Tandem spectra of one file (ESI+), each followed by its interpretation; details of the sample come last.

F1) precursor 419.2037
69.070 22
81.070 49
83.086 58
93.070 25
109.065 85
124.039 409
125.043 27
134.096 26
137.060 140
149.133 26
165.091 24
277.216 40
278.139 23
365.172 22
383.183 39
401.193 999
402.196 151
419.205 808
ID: Ion formula probably C21H32NaO7+. (p = 0.57). tR 4.7 min.
Peak assignments: 81.070 = C6H9+; 83.086 = C6H11+; 109.065 = C7H9O+; 137.060 = C8H9O2+; 277.216 = C18H29O2+; 401.193 = C21H30NaO6+ loss of H2O; 419.205 = precursor

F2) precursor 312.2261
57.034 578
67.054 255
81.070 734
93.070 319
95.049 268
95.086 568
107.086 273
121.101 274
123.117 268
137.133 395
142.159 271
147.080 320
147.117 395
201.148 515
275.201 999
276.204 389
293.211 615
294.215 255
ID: Ion formula probably C18H31O4+. The selected precursor is its M+1 isotope peak. (p = 0.55). tR 4.7 min.

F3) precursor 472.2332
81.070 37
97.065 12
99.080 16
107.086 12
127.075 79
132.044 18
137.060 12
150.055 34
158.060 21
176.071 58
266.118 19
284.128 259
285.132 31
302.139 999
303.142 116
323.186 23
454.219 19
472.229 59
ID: C26H34NO7+; most likely C26H33NO7 as [M+H]+. No structure assigned. (p = 0.75). tR 4.9 min.
Peak assignments: 127.075 = C7H11O2+; 176.071 = C10H10NO2+; 284.128 = C17H18NO3+; 302.139 = C17H20NO4+; 472.229 = precursor

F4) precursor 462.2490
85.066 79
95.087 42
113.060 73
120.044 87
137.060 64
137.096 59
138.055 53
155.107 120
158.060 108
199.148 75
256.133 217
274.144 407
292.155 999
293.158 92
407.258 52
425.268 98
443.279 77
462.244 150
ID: Ion formula probably C25H36NO7+. (p = 0.78). tR 4.9 min.
Peak assignments: 113.060 = C6H9O2+; 120.044 = C7H6NO+; 137.060 = C8H9O2+; 137.096 = C9H13O+; 138.055 = C7H8NO2+; 155.107 = C9H15O2+; 158.060 = C10H8NO+; 199.148 = C15H19+; 256.133 = C16H18NO2+; 274.144 = C16H20NO3+; 292.155 = C16H22NO4+; 462.244 = precursor

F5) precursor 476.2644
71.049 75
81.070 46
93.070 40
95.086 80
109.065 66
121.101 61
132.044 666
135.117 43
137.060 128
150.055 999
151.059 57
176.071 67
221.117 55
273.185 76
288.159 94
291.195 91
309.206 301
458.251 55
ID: Ion formula probably C26H38NO7+. This scan alone may not settle the call. (p = 0.79). tR 4.9 min.
Peak assignments: 71.049 = C4H7O+; 81.070 = C6H9+; 93.070 = C7H9+; 95.086 = C7H11+; 109.065 = C7H9O+; 135.117 = C10H15+; 137.060 = C8H9O2+; 150.055 = C8H8NO2+; 176.071 = C10H10NO2+; 221.117 = C13H17O3+; 273.185 = C18H25O2+; 288.159 = C17H22NO3+; 291.195 = C18H27O3+; 309.206 = C18H29O4+

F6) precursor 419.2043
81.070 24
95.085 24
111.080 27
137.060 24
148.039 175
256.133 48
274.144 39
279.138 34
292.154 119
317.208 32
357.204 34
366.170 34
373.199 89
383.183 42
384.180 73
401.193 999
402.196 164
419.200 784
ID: Mass differences fit H2O to 401.193. No confident formula. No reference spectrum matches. tR 5.0 min.

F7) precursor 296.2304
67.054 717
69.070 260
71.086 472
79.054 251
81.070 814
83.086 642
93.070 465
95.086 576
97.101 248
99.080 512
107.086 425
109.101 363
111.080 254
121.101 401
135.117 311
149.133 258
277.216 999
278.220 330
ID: C18H31O3+; most likely C18H30O3 as [M+H]+. No structure assigned. The selected precursor is its M+1 isotope peak. (p = 0.90). tR 5.1 min.

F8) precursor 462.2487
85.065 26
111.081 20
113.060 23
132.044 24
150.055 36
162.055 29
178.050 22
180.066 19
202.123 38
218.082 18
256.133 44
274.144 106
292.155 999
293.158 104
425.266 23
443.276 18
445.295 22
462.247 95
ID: Ion formula probably C25H36NO7+. (p = 0.78). tR 5.1 min.
Peak assignments: 256.133 = C16H18NO2+; 274.144 = C16H20NO3+; 292.155 = C16H22NO4+; 462.247 = precursor

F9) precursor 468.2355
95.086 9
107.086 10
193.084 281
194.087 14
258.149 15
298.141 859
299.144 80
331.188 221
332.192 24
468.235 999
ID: Ion formula probably C25H35NNaO6+. Another ion of the same compound would help confirm this. (p = 0.86). tR 5.2 min.
Peak assignments: 193.084 = C9H14NaO3+; 298.141 = C16H21NNaO3+; 331.188 = C18H28NaO4+; 468.235 = precursor

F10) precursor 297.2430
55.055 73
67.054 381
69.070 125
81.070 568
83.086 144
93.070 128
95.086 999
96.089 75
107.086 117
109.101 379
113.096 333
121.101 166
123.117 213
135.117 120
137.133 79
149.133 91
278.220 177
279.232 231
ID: A weak lead: FA 18:1;O2, C18H34O4, [M+H-H2O]+. (p = 0.54). tR 5.3 min.
Peak assignments: 55.055 = C4H7+; 67.054 = C5H7+; 69.070 = C5H9+; 81.070 = C6H9+; 83.086 = C6H11+; 93.070 = C7H9+; 95.086 = C7H11+; 107.086 = C8H11+; 109.101 = C8H13+; 113.096 = C7H13O+; 123.117 = C9H15+; 135.117 = C10H15+; 137.133 = C10H17+; 149.133 = C11H17+; 279.232 = C18H31O2+ loss of H2O

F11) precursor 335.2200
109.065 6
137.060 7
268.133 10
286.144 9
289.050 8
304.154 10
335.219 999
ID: Ion formula probably C18H32NaO4+. This scan alone may not settle the call. tR 5.3 min.

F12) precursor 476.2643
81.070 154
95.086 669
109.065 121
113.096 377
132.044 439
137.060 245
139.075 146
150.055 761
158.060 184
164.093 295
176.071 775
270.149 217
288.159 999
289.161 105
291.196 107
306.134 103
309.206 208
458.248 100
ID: C26H38NO7+; most likely C26H37NO7 as [M+H]+. No structure assigned. (p = 0.78). tR 5.3 min.
Peak assignments: 81.070 = C6H9+; 95.086 = C7H11+; 109.065 = C7H9O+; 113.096 = C7H13O+; 132.044 = C8H6NO+; 137.060 = C8H9O2+; 139.075 = C8H11O2+; 150.055 = C8H8NO2+; 158.060 = C10H8NO+; 176.071 = C10H10NO2+; 270.149 = C17H20NO2+; 288.159 = C17H22NO3+; 291.196 = C18H27O3+; 306.134 = C16H20NO5+; 309.206 = C18H29O4+

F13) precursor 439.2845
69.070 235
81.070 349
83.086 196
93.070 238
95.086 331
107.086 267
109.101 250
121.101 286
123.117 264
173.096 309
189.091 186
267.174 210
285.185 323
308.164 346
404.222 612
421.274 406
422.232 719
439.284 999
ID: Ion formula C28H39O4+; adduct and structure open. (p = 0.93). tR 5.3 min.
Peak assignments: 69.070 = C5H9+; 81.070 = C6H9+; 83.086 = C6H11+; 93.070 = C7H9+; 95.086 = C7H11+; 107.086 = C8H11+; 109.101 = C8H13+; 123.117 = C9H15+; 173.096 = C12H13O+; 189.091 = C12H13O2+; 267.174 = C19H23O+; 285.185 = C19H25O2+; 421.274 = C28H37O3+ loss of H2O; 439.284 = precursor

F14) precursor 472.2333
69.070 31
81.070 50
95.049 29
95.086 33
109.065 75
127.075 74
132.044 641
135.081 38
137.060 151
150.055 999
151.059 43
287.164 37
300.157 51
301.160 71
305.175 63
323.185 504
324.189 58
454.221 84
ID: Ion formula probably C26H34NO7+. (p = 0.82). tR 5.3 min.
Peak assignments: 81.070 = C6H9+; 109.065 = C7H9O+; 127.075 = C7H11O2+; 132.044 = C8H6NO+; 137.060 = C8H9O2+; 150.055 = C8H8NO2+; 305.175 = C18H25O4+; 323.185 = C18H27O5+

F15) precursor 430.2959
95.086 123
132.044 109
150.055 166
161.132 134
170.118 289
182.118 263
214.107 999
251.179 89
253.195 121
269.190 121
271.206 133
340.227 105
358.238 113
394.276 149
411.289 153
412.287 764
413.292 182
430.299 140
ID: Likely CCC(C)c1c(O)c(C(=O)C2C3C(C)CC(C)CC3C=CC2C2(C)OC2C)c(O)n1C (C26H39NO4, [M+H]+). (p = 0.71). tR 5.5 min.
Peak assignments: 95.086 = C7H11+; 132.044 = C8H6NO+; 150.055 = C8H8NO2+; 161.132 = C12H17+; 170.118 = C9H16NO2+; 182.118 = C10H16NO2+; 214.107 = C10H16NO4+; 251.179 = C19H23+; 253.195 = C19H25+; 269.190 = C19H25O+; 271.206 = C19H27O+; 340.227 = C22H30NO2+ loss of C4H10O2; 358.238 = C22H32NO3+ loss of C4H8O; 430.299 = precursor
Possible structures for C26H39NO4 [M+H]+ (probability): 71% CCC(C)c1c(O)c(C(=O)C2C3C(C)CC(C)CC3C=CC2C2(C)OC2C)c(O)n1C; 8% C=C(C(C)O)C1C=CC2CC(C)CC(C)C2C1C(O)=C1C(=O)C(C(C)CC)N(C)C1=O; 3% CC1=CC2CC(C)CC(C)C2C(C(=O)C2=C(O)C(C(C)C)N(C)C2=O)C1C1(C)OC1C; 18% other

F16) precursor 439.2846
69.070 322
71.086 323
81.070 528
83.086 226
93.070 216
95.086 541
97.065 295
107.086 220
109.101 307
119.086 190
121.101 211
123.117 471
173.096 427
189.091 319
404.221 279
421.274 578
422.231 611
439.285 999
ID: Ion formula C28H39O4+; adduct and structure open. (p = 0.93). tR 5.6 min.
Peak assignments: 69.070 = C5H9+; 71.086 = C5H11+; 81.070 = C6H9+; 83.086 = C6H11+; 93.070 = C7H9+; 95.086 = C7H11+; 97.065 = C6H9O+; 107.086 = C8H11+; 109.101 = C8H13+; 119.086 = C9H11+; 123.117 = C9H15+; 173.096 = C12H13O+; 189.091 = C12H13O2+; 421.274 = C28H37O3+ loss of H2O; 439.285 = precursor

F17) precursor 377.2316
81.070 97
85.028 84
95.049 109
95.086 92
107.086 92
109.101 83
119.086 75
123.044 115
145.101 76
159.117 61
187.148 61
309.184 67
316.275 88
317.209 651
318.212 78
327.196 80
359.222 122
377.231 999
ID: Ion formula probably C22H33O5+. (p = 0.63). tR 5.6 min.
Peak assignments: 81.070 = C6H9+; 85.028 = C4H5O2+; 95.049 = C6H7O+; 95.086 = C7H11+; 107.086 = C8H11+; 109.101 = C8H13+; 119.086 = C9H11+; 123.044 = C7H7O2+; 145.101 = C11H13+; 159.117 = C12H15+; 187.148 = C14H19+; 309.184 = C21H25O2+ loss of CH8O3; 327.196 = C21H27O3+ loss of CH6O2; 359.222 = C22H31O4+ loss of H2O; 377.231 = precursor

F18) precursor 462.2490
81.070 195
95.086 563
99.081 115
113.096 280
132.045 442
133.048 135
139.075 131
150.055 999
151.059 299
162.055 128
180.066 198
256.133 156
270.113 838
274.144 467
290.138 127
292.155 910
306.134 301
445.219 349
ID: Ion formula probably C25H36NO7+. (p = 0.59). tR 5.6 min.
Peak assignments: 81.070 = C6H9+; 95.086 = C7H11+; 99.081 = C6H11O+; 113.096 = C7H13O+; 132.045 = C8H6NO+; 139.075 = C8H11O2+; 150.055 = C8H8NO2+; 162.055 = C9H8NO2+; 180.066 = C9H10NO3+; 256.133 = C16H18NO2+; 270.113 = C16H16NO3+; 274.144 = C16H20NO3+; 290.138 = C16H20NO4+; 292.155 = C16H22NO4+; 306.134 = C16H20NO5+

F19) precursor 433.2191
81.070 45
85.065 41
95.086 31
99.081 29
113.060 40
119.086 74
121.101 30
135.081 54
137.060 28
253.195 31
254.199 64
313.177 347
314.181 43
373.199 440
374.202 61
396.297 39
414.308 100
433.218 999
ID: Ion formula probably C22H34NaO7+. Another ion of the same compound would help confirm this. (p = 0.55). tR 5.7 min.
Peak assignments: 81.070 = C6H9+; 85.065 = C5H9O+; 95.086 = C7H11+; 99.081 = C6H11O+; 113.060 = C6H9O2+; 119.086 = C9H11+; 135.081 = C9H11O+; 137.060 = C8H9O2+; 253.195 = C19H25+; 313.177 = C18H26NaO3+; 373.199 = C20H30NaO5+ loss of C2H4O2; 433.218 = precursor

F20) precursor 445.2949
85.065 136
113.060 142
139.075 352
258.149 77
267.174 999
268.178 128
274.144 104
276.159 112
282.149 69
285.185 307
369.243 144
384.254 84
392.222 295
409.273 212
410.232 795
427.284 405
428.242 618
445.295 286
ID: C27H41O5+; most likely C27H40O5 as [M+H]+. No structure assigned. Likely class: Steroids and steroid derivatives. (p = 0.74). tR 5.7 min.
Peak assignments: 85.065 = C5H9O+; 113.060 = C6H9O2+; 139.075 = C8H11O2+; 267.174 = C19H23O+; 285.185 = C19H25O2+; 369.243 = C24H33O3+ loss of C3H8O2; 409.273 = C27H37O3+ loss of 2 H2O; 427.284 = C27H39O4+ loss of H2O; 445.295 = precursor

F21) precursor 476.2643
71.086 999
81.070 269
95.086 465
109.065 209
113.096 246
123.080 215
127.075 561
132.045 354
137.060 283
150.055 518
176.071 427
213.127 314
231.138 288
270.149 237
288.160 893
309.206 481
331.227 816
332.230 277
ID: Ion formula probably C26H38NO7+. (p = 0.68). tR 5.7 min.
Peak assignments: 71.086 = C5H11+; 81.070 = C6H9+; 95.086 = C7H11+; 109.065 = C7H9O+; 113.096 = C7H13O+; 123.080 = C8H11O+; 127.075 = C7H11O2+; 132.045 = C8H6NO+; 137.060 = C8H9O2+; 150.055 = C8H8NO2+; 176.071 = C10H10NO2+; 213.127 = C15H17O+; 231.138 = C15H19O2+; 270.149 = C17H20NO2+; 288.160 = C17H22NO3+; 309.206 = C18H29O4+; 331.227 = C21H31O3+

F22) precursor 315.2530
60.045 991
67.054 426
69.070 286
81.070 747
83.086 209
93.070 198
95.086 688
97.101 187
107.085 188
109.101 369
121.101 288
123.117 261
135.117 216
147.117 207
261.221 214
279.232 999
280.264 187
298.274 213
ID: A weak lead: FA 18:1;O2, C18H34O4, [M+H]+. (p = 0.59). tR 5.8 min.
Peak assignments: 67.054 = C5H7+; 69.070 = C5H9+; 81.070 = C6H9+; 83.086 = C6H11+; 93.070 = C7H9+; 95.086 = C7H11+; 97.101 = C7H13+; 107.085 = C8H11+; 109.101 = C8H13+; 123.117 = C9H15+; 135.117 = C10H15+; 147.117 = C11H15+; 261.221 = C18H29O+ loss of 3 H2O; 279.232 = C18H31O2+ loss of 2 H2O

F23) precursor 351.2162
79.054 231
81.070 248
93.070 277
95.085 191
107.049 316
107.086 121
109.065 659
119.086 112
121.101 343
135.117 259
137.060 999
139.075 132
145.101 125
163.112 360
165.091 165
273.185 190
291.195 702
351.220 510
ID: Mass differences fit C2H4O2 to 291.195. Formula candidates: C20H31O5+ (97% of fragment height). If C20H31O5+: fragment formulas: 291.195 C18H27O3+, 273.185 C18H25O2+, 165.091 C10H13O2+, 163.112 C11H15O+, 145.101 C11H13+, 139.075 C8H11O2+, 137.060 C8H9O2+, 135.117 C10H15+, 119.086 C9H11+, 109.065 C7H9O+, 107.086 C8H11+, 107.049 C7H7O+, 95.085 C7H11+, 93.070 C7H9+, 81.070 C6H9+, 79.054 C6H7+. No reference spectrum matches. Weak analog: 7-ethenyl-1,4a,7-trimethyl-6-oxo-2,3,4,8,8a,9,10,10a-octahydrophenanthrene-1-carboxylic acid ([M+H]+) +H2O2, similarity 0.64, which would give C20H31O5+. tR 5.8 min.

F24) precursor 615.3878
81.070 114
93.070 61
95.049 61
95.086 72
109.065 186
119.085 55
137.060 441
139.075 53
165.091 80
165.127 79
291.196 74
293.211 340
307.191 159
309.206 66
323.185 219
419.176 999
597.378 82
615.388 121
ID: Ion formula probably C36H55O8+. Another ion of the same compound would help confirm this. (p = 0.62). tR 5.8 min.
Peak assignments: 81.070 = C6H9+; 93.070 = C7H9+; 95.049 = C6H7O+; 95.086 = C7H11+; 109.065 = C7H9O+; 119.085 = C9H11+; 137.060 = C8H9O2+; 139.075 = C8H11O2+; 165.091 = C10H13O2+; 165.127 = C11H17O+; 291.196 = C18H27O3+; 293.211 = C18H29O3+; 307.191 = C18H27O4+; 309.206 = C18H29O4+; 323.185 = C18H27O5+; 597.378 = C36H53O7+ loss of H2O; 615.388 = precursor

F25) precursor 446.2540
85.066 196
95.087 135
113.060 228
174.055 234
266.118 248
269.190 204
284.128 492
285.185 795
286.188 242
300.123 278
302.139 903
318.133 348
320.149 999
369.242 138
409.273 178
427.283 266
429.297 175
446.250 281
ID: Ion formula probably C25H36NO6+. (p = 0.78). tR 5.9 min.
Peak assignments: 113.060 = C6H9O2+; 174.055 = C10H8NO2+; 269.190 = C19H25O+; 284.128 = C17H18NO3+; 285.185 = C19H25O2+; 300.123 = C17H18NO4+; 302.139 = C17H20NO4+; 318.133 = C17H20NO5+; 320.149 = C17H22NO5+; 369.242 = C24H33O3+ loss of CH3NO3; 446.250 = precursor

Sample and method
Source: Alternaria
MS platform: Q Exactive
Method: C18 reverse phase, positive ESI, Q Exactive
Extract: ethyl acetate
Material: fungal culture extract
Time: 3 weeks
Project: Chemical and Genetic Fungal Diversity
MassIVE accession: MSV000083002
